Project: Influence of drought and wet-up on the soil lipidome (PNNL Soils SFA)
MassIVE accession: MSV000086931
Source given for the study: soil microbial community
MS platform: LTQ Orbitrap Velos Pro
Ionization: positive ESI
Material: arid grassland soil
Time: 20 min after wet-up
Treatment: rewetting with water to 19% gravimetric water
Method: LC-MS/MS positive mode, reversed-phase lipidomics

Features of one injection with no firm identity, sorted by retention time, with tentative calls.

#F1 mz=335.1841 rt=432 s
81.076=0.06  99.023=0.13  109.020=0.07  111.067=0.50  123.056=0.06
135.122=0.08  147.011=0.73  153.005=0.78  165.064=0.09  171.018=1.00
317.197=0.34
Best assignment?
Composition C19H27O5+; not identified further. This ion alone may not settle the call. Much of the strong signal is not assigned to this ion.

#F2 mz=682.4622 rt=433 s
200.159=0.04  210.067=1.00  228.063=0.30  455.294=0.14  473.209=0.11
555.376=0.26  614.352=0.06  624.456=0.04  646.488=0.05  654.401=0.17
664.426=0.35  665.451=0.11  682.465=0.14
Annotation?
[M+H]+ of C36H63N3O9; a weak lead is Enniatin A, CCC(C)C1C(=O)OC(C(C)C)C(=O)N(C)C(C(C)CC)C(=O)OC(C(C)C)C(=O)N(C)C(C(C)CC)C(=O)OC(C(C)C)C(=O)N1C or something close to it. This scan alone may not settle the call. Confidence 0.70.
Chance of each structure for C36H63N3O9 [M+H]+: Enniatin A, CCC(C)C1C(=O)OC(C(C)C)C(=O)N(C)C(C(C)CC)C(=O)OC(C(C)C)C(=O)N(C)C(C(C)CC)C(=O)OC(C(C)C)C(=O)N1C, p=70% | not listed, p=30%
Annotated peaks: 210.067 C14H10O2+• | 455.294 C20H43N2O9+ | 555.376 C33H51N2O5+ | 624.456 C34H62N3O7+ loss of C2H2O2 | 664.426 C36H60N2O9+• | 682.465 C36H64N3O9+ (precursor)

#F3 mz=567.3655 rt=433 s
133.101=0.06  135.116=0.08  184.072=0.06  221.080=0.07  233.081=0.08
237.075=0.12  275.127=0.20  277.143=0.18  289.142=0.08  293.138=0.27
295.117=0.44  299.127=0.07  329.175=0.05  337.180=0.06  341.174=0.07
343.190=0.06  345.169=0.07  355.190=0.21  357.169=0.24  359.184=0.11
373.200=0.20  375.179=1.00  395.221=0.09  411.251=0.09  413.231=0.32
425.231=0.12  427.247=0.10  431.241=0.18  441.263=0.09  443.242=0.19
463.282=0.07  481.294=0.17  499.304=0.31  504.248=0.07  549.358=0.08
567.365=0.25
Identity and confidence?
C35H51O6+; most likely C35H50O6 as [M+H]+. No structure assigned. Confidence 0.85.
Annotated peaks: 133.101 C10H13+ | 135.116 C10H15+ | 221.080 C12H13O4+ | 233.081 C13H13O4+ | 237.075 C12H13O5+ | 275.127 C16H19O4+ | 277.143 C16H21O4+ | 289.142 C17H21O4+ | 293.138 C16H21O5+ | 295.117 C15H19O6+ | 299.127 C18H19O4+ | 329.175 C20H25O4+ | 337.180 C22H25O3+ | 341.174 C21H25O4+ | 343.190 C21H27O4+ | 345.169 C20H25O5+ | 355.190 C22H27O4+ | 357.169 C21H25O5+ | 359.184 C21H27O5+ | 373.200 C22H29O5+ | 375.179 C21H27O6+ | 395.221 C25H31O4+ | 411.251 C26H35O4+ | 413.231 C25H33O5+ | 425.231 C26H33O5+ | 427.247 C26H35O5+ | 431.241 C25H35O6+ | 441.263 C27H37O5+ | 443.242 C26H35O6+ | 463.282 C30H39O4+ | 481.294 C30H41O5+ loss of C5H10O | 499.304 C30H43O6+ loss of C5H8 | 549.358 C35H49O5+ loss of H2O | 567.365 C35H51O6+ (precursor)

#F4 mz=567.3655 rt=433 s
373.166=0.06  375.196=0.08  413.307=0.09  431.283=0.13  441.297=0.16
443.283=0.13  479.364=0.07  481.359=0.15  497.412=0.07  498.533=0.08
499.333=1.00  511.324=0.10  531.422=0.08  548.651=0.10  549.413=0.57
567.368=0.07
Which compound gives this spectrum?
Composition C35H51O6+; not identified further. This scan alone may not settle the call. Much of the strong signal is not assigned to this ion.

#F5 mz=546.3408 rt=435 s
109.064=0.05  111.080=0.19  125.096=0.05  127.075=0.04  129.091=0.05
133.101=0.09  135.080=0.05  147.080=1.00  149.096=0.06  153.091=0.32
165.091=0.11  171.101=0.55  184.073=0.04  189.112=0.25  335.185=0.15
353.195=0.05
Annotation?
Ion formula probably C31H48NO7+. Confidence 0.57.
Annotated peaks: 109.064 C7H9O+ | 111.080 C7H11O+ | 125.096 C8H13O+ | 127.075 C7H11O2+ | 129.091 C7H13O2+ | 133.101 C10H13+ | 135.080 C9H11O+ | 147.080 C10H11O+ | 149.096 C10H13O+ | 153.091 C9H13O2+ | 165.091 C10H13O2+ | 171.101 C9H15O3+ | 189.112 C9H17O4+ | 335.185 C19H27O5+ | 353.195 C19H29O6+

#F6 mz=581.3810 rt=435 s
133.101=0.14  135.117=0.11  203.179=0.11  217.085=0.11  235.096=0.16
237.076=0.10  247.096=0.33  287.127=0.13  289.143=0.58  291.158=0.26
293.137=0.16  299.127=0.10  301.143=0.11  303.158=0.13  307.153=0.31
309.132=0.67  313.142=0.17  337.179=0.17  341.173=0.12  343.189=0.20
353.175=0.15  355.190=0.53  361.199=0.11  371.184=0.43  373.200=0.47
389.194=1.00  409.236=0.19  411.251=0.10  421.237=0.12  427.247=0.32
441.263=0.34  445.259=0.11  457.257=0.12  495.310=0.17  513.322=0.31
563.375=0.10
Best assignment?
Ion formula probably C36H53O6+. Confidence 0.58.
Annotated peaks: 133.101 C10H13+ | 135.117 C10H15+ | 203.179 C15H23+ | 217.085 C13H13O3+ | 235.096 C13H15O4+ | 237.076 C12H13O5+ | 247.096 C14H15O4+ | 287.127 C17H19O4+ | 289.143 C17H21O4+ | 291.158 C17H23O4+ | 293.137 C16H21O5+ | 299.127 C18H19O4+ | 301.143 C18H21O4+ | 303.158 C18H23O4+ | 307.153 C17H23O5+ | 309.132 C16H21O6+ | 313.142 C19H21O4+ | 337.179 C22H25O3+ | 341.173 C21H25O4+ | 343.189 C21H27O4+ | 353.175 C22H25O4+ | 355.190 C22H27O4+ | 361.199 C21H29O5+ | 371.184 C22H27O5+ | 373.200 C22H29O5+ | 389.194 C22H29O6+ | 409.236 C26H33O4+ | 411.251 C26H35O4+ | 421.237 C27H33O4+ | 427.247 C26H35O5+ | 441.263 C27H37O5+ | 445.259 C26H37O6+ | 457.257 C27H37O6+ | 495.310 C31H43O5+ loss of C5H10O

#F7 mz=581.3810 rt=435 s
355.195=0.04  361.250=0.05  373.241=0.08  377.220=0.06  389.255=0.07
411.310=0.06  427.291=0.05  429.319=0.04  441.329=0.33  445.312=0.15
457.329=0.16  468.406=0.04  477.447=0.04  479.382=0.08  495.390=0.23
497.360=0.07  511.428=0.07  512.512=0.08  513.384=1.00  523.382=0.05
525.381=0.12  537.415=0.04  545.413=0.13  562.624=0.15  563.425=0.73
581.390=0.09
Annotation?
Ion formula probably C36H53O6+. This scan alone may not settle the call. Much of the strong signal is not assigned to this ion.

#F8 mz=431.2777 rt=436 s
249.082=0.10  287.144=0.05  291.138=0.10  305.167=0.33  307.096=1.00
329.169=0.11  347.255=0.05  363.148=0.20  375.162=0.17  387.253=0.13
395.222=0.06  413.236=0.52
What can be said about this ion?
Composition C26H39O5+; not identified further. This scan alone may not settle the call. Much of the strong signal is not assigned to this ion.

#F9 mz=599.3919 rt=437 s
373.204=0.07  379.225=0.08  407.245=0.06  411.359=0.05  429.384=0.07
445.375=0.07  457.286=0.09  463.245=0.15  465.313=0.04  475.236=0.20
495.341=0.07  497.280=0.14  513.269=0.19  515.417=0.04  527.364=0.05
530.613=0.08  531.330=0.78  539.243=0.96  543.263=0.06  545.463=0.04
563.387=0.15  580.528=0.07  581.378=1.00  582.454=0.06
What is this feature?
Ion formula probably C36H55O7+. Much of the strong signal is not assigned to this ion.

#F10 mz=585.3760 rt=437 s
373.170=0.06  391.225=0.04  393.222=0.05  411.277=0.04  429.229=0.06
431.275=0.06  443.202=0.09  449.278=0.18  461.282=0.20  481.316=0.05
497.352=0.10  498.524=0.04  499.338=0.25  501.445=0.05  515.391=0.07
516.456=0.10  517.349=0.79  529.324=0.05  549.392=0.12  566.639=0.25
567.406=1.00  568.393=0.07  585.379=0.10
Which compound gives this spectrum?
Composition C35H53O7+; not identified further. This scan alone may not settle the call. Much of the strong signal is not assigned to this ion.

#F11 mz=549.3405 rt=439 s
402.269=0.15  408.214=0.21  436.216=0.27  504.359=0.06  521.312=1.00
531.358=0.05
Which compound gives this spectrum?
C32H45N4O4+; most likely C32H44N4O4 as [M+H]+. No structure assigned. Likely class: Carboxylic acids and derivatives. This scan alone may not settle the call. Confidence 0.87.
Annotated peaks: 408.214 C23H28N4O3+• | 521.312 C30H41N4O4+ loss of C2H4

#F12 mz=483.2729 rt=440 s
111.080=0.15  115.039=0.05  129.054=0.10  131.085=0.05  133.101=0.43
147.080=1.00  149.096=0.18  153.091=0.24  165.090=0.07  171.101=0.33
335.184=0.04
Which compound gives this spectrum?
Ion formula probably C29H39O6+. Confidence 0.56.
Chance of each structure for C29H38O6 [M+H]+: C=CCC1OC(c2ccc(CCC)cc2)OC2C(C(O)CO)OC(c3ccc(CCC)cc3)OC12, p=11% | not listed, p=89%
Annotated peaks: 111.080 C7H11O+ | 115.039 C5H7O3+ | 129.054 C6H9O3+ | 131.085 C10H11+ | 133.101 C10H13+ | 147.080 C10H11O+ | 149.096 C10H13O+ | 153.091 C9H13O2+ | 165.090 C10H13O2+ | 171.101 C9H15O3+ | 335.184 C19H27O5+

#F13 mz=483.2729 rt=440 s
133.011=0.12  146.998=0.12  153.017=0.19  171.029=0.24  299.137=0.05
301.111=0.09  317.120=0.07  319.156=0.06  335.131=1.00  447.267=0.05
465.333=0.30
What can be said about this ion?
Ion formula probably C29H39O6+. This ion alone may not settle the call. Much of the strong signal is not assigned to this ion.

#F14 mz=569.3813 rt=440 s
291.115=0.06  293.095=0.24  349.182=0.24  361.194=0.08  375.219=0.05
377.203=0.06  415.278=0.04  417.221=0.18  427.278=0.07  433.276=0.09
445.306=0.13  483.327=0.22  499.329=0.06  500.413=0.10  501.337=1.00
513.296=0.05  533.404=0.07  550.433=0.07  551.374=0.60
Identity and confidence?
Ion formula probably C35H53O6+. This scan alone may not settle the call. Confidence 0.79.
Chance of each structure: CC(C)=CCCC1(C)C(CC=C(C)C)CC2(CC(O)C(C)(C)O)C(=O)C(C(=O)C(C)C)=C3OC(C(C)(C)O)CC31C2=O as [M+H-H2O]+, p=10% | CC(C)=CCC1=C2OC(C(C)(C)O)CC23CC(CC=C(C)C)C(C)(CCC(=O)C(C)C)C(C(=O)C(C)C)(C1=O)C3=O as [M+H]+, p=9% | not listed, p=81%
Annotated peaks: 291.115 C23H15+ | 501.337 C34H45O3+ loss of CH8O3 | 551.374 C35H51O5+ loss of H2O

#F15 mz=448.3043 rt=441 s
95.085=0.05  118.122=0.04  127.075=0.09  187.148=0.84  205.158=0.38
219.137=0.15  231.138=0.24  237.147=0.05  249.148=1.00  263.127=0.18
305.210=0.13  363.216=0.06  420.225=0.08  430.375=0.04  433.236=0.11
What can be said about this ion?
Ion formula probably C26H42NO5+. Confidence 0.66.
Annotated peaks: 95.085 C7H11+ | 127.075 C7H11O2+ | 187.148 C14H19+ | 205.158 C14H21O+ | 219.137 C14H19O2+ | 231.138 C15H19O2+ | 237.147 C14H21O3+ | 249.148 C15H21O3+ | 263.127 C15H19O4+ | 305.210 C19H29O3+ | 363.216 C21H31O5+ loss of C5H11N

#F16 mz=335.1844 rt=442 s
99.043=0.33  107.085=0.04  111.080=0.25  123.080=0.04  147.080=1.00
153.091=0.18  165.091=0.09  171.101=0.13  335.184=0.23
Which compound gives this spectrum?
Ion formula probably C19H27O5+. Confidence 0.52.
Annotated peaks: 99.043 C5H7O2+ | 107.085 C8H11+ | 111.080 C7H11O+ | 123.080 C8H11O+ | 147.080 C10H11O+ | 153.091 C9H13O2+ | 165.091 C10H13O2+ | 171.101 C9H15O3+ | 335.184 C19H27O5+ (precursor)
